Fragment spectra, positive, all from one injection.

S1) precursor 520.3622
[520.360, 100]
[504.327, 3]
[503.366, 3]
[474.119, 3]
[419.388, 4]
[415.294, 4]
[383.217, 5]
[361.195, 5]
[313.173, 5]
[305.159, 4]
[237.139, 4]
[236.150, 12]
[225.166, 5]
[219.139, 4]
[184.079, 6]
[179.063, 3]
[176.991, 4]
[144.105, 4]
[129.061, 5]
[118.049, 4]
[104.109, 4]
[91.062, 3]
Ion formula probably C30H50NO6+. This ion alone may not settle the call. Elutes at 354 s.

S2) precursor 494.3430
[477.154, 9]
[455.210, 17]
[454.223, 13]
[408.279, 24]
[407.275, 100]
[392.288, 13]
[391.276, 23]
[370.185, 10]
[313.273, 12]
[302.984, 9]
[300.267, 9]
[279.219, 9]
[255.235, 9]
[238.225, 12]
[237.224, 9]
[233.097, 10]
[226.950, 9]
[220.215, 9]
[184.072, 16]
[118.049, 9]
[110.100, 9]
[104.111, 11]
Ion formula probably C25H49O9+. What was isolated is the M+1 isotope of that ion. Elutes at 370 s.

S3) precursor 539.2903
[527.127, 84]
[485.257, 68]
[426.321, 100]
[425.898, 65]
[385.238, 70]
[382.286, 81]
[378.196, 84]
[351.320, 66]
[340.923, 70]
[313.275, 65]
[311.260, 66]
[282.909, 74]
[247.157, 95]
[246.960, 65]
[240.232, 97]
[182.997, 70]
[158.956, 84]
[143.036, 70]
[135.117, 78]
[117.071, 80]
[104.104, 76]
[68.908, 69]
Precursor loses 3 H2O to 485.257. Ion formula probably C25H47O10S+. This ion alone may not settle the call. Elutes at 383 s.

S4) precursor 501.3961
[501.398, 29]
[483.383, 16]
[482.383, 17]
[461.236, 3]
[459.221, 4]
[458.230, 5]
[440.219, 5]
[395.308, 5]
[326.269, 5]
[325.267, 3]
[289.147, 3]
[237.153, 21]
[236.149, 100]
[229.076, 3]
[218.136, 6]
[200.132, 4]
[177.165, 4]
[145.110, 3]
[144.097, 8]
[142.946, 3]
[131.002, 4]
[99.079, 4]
Precursor loses H2O to 483.383. Ion formula probably C28H54NO6+. What was isolated is the M+1 isotope of that ion. Elutes at 395 s.

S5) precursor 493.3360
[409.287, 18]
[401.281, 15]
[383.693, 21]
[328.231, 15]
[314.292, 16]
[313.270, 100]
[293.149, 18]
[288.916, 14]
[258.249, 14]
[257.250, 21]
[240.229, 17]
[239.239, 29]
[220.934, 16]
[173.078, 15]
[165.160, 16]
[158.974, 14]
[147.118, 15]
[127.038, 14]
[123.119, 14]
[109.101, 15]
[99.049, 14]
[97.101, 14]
Precursor loses C6H12O6 to 313.270. Ion formula probably C25H49O9+. A better scan would help confirm this. Much of the strong signal is not assigned to this ion. Elutes at 400 s.

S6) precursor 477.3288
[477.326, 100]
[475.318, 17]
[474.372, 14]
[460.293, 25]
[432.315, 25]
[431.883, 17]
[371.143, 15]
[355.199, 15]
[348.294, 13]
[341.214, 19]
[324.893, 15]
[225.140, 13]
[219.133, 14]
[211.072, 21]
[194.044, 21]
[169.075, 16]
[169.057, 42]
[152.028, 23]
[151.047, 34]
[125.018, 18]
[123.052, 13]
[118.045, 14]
Ion formula probably C25H46N2NaO5+. This ion alone may not settle the call. Elutes at 411 s.

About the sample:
Species named by the depositors: Scleractinia
MS platform: maXis
Preparation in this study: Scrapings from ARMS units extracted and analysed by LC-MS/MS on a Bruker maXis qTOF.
Material: ARMS unit scrapings
Method: maXis qTOF LC-MS
Setting: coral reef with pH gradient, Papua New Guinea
Study: Papua New Guinea pH gradient ARMS
Accession: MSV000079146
